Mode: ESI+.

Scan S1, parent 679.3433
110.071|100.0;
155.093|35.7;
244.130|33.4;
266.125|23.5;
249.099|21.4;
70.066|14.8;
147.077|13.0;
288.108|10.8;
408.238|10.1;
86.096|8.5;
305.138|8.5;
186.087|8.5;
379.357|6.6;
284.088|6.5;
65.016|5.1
Small ions: 155.093 C6H11N4O+, 147.077 C5H11N2O3+, 110.071 C5H8N3+, 86.096 C5H12N+, 70.066 C4H8N+. Often a marker: 110.071 (histidine immonium); isomers are possible. Formula: undetermined. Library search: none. Retention 97 s.

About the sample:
Source given for the study: 818|Bacteroides thetaiotaomicron
Instrument: Q Exactive
Study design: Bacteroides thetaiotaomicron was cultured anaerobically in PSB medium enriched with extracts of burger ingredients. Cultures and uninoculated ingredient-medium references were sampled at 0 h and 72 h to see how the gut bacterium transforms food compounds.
Sample metadata: time: 0 h; method: C18 reverse phase, positive mode, Q Exactive; treatment: Fries extract; medium: PSB; extract: C18 SPE, methanol-water (1:1)
Project: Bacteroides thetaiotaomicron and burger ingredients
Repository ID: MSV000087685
